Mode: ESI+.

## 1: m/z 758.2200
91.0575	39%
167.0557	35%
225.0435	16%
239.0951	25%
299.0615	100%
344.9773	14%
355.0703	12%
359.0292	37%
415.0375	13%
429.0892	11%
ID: Reads as siloxane background ion. Retention 11.9 min.

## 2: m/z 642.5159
85.1016	11% [C6H13+]
89.0599	100% [C4H9O2+]
100.1280	5%
122.0461	5%
133.0861	52% [C6H13O3+]
177.1132	16% [C8H17O4+]
312.2133	5%
371.1639	23%
ID: C33H72NO10+; most likely C33H68O10 as [M+NH4]+. No structure assigned. This scan alone may not settle the call. Retention 11.5 min.
Possible structures for C33H68O10 [M+NH4]+ (probability): 0.37 CCCCCCCCCCCCCCCOCCOCCOCCOCCOCCOCCOCCOCCOCCO; 0.03 CCCCCCCCCCCCCC(C)OCCOCCOCCOCCOCCOCCOCCOCCOCCO (in silico); 0.60 something else

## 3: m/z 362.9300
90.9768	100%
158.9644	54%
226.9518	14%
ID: Reads as salt cluster ion (C2H9O10SNa6+). Retention 11.8 min.

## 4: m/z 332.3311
91.0544	37% [C7H7+]
240.2689	24% [C16H34N+ (C7H8 lost)]
332.3315	100% [C23H42N+ (precursor)]
ID: Benzyl-dimethyl-tetradecylammonium, CCCCCCCCCCCCCC[N+](C)(C)Cc1ccccc1 or a close isomer (C23H42N, [M]+). Retention 11.7 min.
Possible structures for C23H42N [M]+ (probability): 0.97 Benzyl-dimethyl-tetradecylammonium, CCCCCCCCCCCCCC[N+](C)(C)Cc1ccccc1; 0.03 something else

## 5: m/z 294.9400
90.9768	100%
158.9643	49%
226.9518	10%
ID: Reads as inorganic or metal-containing ion. Retention 11.9 min.

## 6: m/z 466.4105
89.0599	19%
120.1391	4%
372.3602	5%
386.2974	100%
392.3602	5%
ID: The ion is C25H56NO6+. This scan alone may not settle the call. Much of the strong signal is not assigned to this ion. Retention 11.6 min.

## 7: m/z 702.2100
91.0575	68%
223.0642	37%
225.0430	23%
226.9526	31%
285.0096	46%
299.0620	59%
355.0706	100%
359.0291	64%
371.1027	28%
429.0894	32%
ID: Reads as siloxane background ion. Retention 12.0 min.

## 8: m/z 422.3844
83.0860	3%
85.1015	15% [C6H13+]
89.0599	100%
107.0702	4% [C4H11O3+]
133.0861	47%
151.0963	5% [C6H15O4+]
177.1118	9%
195.1229	44% [C8H19O5+]
340.1641	10%
405.3586	33% [C23H49O5+ (NH3 lost)]
ID: [M+NH4]+ of C23H48O5; a weak lead is 2-[2-[2-(2-pentadecoxyethoxy)ethoxy]ethoxy]ethanol, CCCCCCCCCCCCCCCOCCOCCOCCOCCO or something close to it. Likely class: Organooxygen compounds. Retention 11.6 min.
Possible structures for C23H48O5 [M+NH4]+ (probability): 0.51 2-[2-[2-(2-pentadecoxyethoxy)ethoxy]ethoxy]ethanol, CCCCCCCCCCCCCCCOCCOCCOCCOCCO; 0.49 something else

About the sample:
Organism: Pseudo-nitzschia subpacifica
Instrument: Q-Exactive
Material: culture dissolved organic matter
Extract: filtered (DOM)
Project: Pseudonitzschia Metabolomes
